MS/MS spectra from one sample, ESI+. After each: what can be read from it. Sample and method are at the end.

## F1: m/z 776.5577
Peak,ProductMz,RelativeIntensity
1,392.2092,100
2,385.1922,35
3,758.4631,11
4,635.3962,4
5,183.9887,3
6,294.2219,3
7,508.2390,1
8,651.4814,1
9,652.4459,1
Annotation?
Ion formula C45H79NO7P+; adduct and structure open. This scan alone may not settle the call. RT 21.6 min.

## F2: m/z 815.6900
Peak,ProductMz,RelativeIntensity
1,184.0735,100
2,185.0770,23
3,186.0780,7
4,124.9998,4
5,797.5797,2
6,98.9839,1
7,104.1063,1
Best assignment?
Tentatively the lipid SM 42:2;O2 (C47H93N2O6P, [M+H]+). The selected precursor is its M+2 isotope peak. Confidence 0.56. RT 23.1 min.

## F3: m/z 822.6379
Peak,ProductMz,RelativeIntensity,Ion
1,184.0736,100,C5H15NO4P+
2,639.5886,36,C47H75+
3,763.5823,11,
4,638.5851,8,
5,146.9820,5,
6,125.0000,4,
7,762.5794,2,
8,599.5959,1,
9,526.3300,1,
Annotation?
Tentatively the lipid PC O-40:5 (C48H88NO7P, [M+H]+). Confidence 0.56. RT 22.9 min.

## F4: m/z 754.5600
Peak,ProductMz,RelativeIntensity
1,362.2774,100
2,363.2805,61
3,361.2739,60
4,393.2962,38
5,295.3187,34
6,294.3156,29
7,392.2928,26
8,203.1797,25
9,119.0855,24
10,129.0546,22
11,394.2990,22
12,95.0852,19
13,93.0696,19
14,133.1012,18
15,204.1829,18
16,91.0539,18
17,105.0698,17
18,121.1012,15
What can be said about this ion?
Low-mass fragments fit 133.1012 C10H13+, 129.0546 C6H9O3+, 121.1012 C9H13+, 119.0855 C9H11+, 105.0698 C8H9+, 95.0852 C7H11+, 93.0696 C7H9+, 91.0539 C7H7+. RT 21.9 min.

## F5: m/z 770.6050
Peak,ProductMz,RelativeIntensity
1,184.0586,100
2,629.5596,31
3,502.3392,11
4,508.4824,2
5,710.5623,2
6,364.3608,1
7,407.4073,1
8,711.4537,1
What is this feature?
Best ion formula, uncertain: C44H85NO7P+. This scan alone may not settle the call. RT 21.8 min.

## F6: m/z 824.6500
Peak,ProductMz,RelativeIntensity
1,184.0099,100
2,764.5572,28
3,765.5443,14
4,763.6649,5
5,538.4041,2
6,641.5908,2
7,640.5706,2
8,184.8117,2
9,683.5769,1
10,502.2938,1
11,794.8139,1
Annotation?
Best ion formula, uncertain: C48H91NO7P+. This scan alone may not settle the call. Some main peaks are unassigned, so the spectrum may be mixed. RT 23.0 min.

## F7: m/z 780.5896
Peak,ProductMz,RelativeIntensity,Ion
1,392.2583,100,C26H34NO2+
2,389.2814,42,C21H42O4P+
3,762.5297,11,
4,639.5058,6,
5,294.2848,3,
6,512.3180,2,
Best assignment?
Best ion formula, uncertain: C45H83NO7P+. Likely class: Glycerophospholipids. This scan alone may not settle the call. Confidence 0.79. RT 22.8 min.

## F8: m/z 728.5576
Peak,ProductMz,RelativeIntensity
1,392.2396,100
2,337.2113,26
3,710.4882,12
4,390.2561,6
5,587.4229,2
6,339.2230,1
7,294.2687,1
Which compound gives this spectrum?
Best ion formula, uncertain: C41H79NO7P+. This scan alone may not settle the call. RT 22.1 min.

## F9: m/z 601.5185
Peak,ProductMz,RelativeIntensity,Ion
1,601.5192,100,C39H69O4+ (precursor)
2,95.0854,28,C7H11+
3,545.4940,20,C36H65O3+
4,109.1012,17,C8H13+
5,121.1012,15,C9H13+
6,263.2374,14,C18H31O+
7,527.4828,12,C36H63O2+
8,135.1170,12,C10H15+
9,123.1169,11,C9H15+
10,97.1010,9,C7H13+
11,149.1326,8,C11H17+
12,137.1327,7,C10H17+
13,265.2532,7,C18H33O+
14,236.2375,6,
15,107.0855,6,C8H11+
16,245.2263,5,C18H29+
17,93.0696,5,C7H9+
18,264.2691,5,
What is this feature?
Best ion formula, uncertain: C39H69O4+. Confidence 0.85. RT 22.6 min.

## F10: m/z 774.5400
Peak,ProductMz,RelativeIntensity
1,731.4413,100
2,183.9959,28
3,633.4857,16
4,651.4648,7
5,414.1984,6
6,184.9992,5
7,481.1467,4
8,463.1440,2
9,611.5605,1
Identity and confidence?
Best ion formula, uncertain: C45H77NO7P+. This scan alone may not settle the call. Some main peaks are unassigned, so the spectrum may be mixed. RT 22.0 min.

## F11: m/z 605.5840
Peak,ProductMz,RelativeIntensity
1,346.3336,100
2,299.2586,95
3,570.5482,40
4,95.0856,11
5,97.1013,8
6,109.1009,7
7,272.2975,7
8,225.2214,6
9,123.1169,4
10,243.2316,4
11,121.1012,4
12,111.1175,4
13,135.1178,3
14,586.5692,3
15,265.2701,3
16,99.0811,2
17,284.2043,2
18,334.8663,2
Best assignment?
Reads as inorganic or metal-containing ion. This scan alone may not settle the call. Confidence 0.78. RT 22.6 min.

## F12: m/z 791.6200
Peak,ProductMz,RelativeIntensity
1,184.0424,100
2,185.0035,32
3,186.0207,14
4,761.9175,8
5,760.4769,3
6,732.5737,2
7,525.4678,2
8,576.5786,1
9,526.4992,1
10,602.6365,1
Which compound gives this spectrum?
Best ion formula, uncertain: C47H84NO8+. The selected precursor is its M+1 isotope peak. RT 22.2 min.

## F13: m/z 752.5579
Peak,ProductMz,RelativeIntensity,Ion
1,392.2623,100,
2,361.2541,26,C26H33O+
3,734.5425,11,
4,611.5138,3,
5,294.2852,2,
6,484.3015,1,
Identity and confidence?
Best ion formula, uncertain: C43H79NO7P+. Confidence 0.57. RT 22.0 min.

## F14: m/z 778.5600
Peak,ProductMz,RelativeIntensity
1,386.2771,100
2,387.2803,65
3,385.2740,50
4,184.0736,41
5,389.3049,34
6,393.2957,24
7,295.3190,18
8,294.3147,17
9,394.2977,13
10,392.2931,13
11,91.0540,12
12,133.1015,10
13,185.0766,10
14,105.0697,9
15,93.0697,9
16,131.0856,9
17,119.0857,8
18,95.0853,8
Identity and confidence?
Best ion formula, uncertain: C45H79NO7P+. The selected precursor is its M+2 isotope peak. Confidence 0.52. RT 21.5 min.

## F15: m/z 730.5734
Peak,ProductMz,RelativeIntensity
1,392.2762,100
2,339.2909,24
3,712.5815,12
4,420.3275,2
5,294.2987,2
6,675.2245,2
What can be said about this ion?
Best ion formula, uncertain: C41H81NO7P+. RT 23.2 min.

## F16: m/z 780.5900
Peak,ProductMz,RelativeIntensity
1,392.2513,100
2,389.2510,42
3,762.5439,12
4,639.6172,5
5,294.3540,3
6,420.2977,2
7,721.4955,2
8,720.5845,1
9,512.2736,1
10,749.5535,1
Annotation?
Likely the lipid PE 40:3 (C45H84NO8P, [M+H-H2O]+). Confidence 0.72. RT 22.9 min.

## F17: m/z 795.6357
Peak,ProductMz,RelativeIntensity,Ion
1,612.5700,100,
2,736.5623,42,C41H80NNaO6P+
3,146.9820,14,C2H5NaO4P+
4,184.0737,7,
5,262.2531,3,
6,795.6387,3,C44H89N2NaO6P+ (precursor)
7,572.5770,3,
8,590.5896,2,
9,263.2570,1,
Best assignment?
Ion C44H89N2NaO6P+, likely [M+Na]+ of C44H89N2O6P; structure open. Confidence 0.76. RT 22.9 min.

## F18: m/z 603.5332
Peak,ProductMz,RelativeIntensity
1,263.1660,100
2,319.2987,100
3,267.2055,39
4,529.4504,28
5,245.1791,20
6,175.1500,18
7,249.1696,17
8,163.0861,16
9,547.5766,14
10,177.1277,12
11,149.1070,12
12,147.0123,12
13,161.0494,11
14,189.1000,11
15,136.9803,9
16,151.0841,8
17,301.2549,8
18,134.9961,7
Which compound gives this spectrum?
Best ion formula, uncertain: C39H71O4+. RT 21.3 min.

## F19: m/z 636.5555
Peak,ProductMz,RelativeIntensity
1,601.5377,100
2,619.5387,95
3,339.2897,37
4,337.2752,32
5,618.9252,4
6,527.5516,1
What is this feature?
Best ion formula, uncertain: C39H74NO5+. RT 22.6 min.

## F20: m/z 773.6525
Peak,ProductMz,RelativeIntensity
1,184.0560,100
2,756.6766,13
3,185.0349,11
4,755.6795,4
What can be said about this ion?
Best ion formula, uncertain: C44H90N2O6P+. This scan alone may not settle the call. Some main peaks are unassigned, so the spectrum may be mixed. RT 22.9 min.

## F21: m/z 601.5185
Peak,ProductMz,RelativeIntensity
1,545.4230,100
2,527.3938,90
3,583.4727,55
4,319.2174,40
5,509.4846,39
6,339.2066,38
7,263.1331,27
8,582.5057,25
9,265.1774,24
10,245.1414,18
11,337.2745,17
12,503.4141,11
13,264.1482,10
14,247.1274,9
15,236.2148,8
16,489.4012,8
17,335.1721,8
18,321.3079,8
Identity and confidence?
Best ion formula, uncertain: C39H69O4+. Some main peaks are unassigned, so the spectrum may be mixed. RT 22.6 min.

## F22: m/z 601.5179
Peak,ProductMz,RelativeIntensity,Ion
1,601.5198,100,C39H69O4+ (precursor)
2,95.0854,18,C7H11+
3,545.4939,15,C36H65O3+
4,109.1012,14,C8H13+
5,263.2373,12,C18H31O+
6,121.1012,10,C9H13+
7,527.4834,10,C36H63O2+
8,135.1171,9,C10H15+
9,123.1170,8,C9H15+
10,265.2527,7,C18H33O+
11,97.1011,6,C7H13+
12,149.1327,6,C11H17+
13,137.1326,5,C10H17+
14,245.2267,4,C18H29+
15,163.1483,4,C12H19+
16,107.0856,4,C8H11+
17,93.0697,4,C7H9+
18,247.2426,4,C18H31+
Identity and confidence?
Best ion formula, uncertain: C39H69O4+. Confidence 0.85. RT 22.5 min.

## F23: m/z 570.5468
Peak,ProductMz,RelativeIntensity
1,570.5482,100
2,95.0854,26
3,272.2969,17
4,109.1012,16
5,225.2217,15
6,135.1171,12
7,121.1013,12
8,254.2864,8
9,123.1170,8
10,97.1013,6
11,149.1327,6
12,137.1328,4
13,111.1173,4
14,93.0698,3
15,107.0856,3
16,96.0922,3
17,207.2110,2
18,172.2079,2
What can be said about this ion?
Low-mass fragments fit 149.1327 C11H17+, 137.1328 C10H17+, 135.1171 C10H15+, 123.1170 C9H15+, 121.1013 C9H13+, 111.1173 C8H15+, 109.1012 C8H13+, 107.0856 C8H11+, 97.1013 C7H13+, 95.0854 C7H11+, 93.0698 C7H9+. RT 22.6 min.

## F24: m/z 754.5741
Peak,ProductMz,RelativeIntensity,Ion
1,392.1987,100,C21H31NO4P+
2,363.1860,30,
3,736.4597,12,
4,613.5019,9,
5,364.1683,2,
6,294.2272,2,
7,420.2321,2,
8,393.1747,1,
Annotation?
Best ion formula, uncertain: C43H81NO7P+. This scan alone may not settle the call. Confidence 0.79. RT 22.6 min.

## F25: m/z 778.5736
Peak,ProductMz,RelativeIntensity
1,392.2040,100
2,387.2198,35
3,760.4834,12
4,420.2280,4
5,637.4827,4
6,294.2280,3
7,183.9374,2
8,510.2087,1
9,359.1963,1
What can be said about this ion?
Ion formula C45H81NO7P+; adduct and structure open. This scan alone may not settle the call. RT 22.4 min.

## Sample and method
Sample origin: Homo sapiens
Acquired on: LTQ Velos ETD
Study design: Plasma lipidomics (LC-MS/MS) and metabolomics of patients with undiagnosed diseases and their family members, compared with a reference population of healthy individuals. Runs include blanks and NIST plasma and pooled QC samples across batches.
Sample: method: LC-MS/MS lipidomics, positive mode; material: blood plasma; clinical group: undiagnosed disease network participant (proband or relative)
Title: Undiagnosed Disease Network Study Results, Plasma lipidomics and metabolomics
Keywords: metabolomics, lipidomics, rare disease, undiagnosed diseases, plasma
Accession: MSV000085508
